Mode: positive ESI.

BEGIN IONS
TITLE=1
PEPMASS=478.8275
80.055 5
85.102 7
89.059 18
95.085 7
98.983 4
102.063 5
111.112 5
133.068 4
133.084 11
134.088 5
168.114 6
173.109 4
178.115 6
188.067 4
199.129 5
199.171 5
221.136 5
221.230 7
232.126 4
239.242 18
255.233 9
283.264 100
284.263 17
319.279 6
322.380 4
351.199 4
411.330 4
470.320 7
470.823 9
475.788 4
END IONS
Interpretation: Small ions: 95.085 C7H11+, 89.059 C4H9O2+. It comes off at 454 s.

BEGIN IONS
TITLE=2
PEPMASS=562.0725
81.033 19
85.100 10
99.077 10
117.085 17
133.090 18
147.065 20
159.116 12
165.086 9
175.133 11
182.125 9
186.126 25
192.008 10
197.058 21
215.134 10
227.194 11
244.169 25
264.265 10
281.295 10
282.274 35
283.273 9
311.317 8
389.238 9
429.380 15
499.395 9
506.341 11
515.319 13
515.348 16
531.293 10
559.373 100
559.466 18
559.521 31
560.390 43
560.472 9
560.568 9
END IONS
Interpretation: Small ions: 159.116 C12H15+, 85.100 C6H13+. It comes off at 544 s.

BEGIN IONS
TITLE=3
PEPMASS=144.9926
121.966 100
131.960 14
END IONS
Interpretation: Likely inorganic or metal-containing ion. Confidence 0.80. It comes off at 579 s.

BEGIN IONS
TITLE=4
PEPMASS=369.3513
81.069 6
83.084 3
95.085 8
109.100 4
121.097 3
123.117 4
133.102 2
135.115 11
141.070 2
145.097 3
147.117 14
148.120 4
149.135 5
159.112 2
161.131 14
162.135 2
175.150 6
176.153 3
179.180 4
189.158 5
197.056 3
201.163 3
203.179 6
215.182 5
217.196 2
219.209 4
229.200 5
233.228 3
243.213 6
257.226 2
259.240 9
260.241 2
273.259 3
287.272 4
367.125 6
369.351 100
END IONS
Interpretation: [M+H-H2O]+ of C27H46O; best candidate, uncertain: Cholesterol, CC(C)CCCC(C)C1CCC2C3CC=C4CC(O)CCC4(C)C3CCC12C. It comes off at 588 s.

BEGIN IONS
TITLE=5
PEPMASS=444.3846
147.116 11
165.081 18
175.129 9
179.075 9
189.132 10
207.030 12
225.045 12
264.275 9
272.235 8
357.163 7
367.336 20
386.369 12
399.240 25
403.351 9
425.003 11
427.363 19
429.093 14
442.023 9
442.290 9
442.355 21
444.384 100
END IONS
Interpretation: Ion formula probably C29H50NO2+. This scan alone may not settle the call. It comes off at 589 s.

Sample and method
Source: Homo sapiens
Mass spectrometer: maXis
Study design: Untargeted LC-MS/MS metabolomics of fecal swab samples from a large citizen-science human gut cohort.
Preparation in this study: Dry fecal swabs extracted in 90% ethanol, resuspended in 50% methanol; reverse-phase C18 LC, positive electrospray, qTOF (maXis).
Material: feces
Extract: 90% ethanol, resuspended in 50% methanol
Study: AmericanGut3K dataset
Accession: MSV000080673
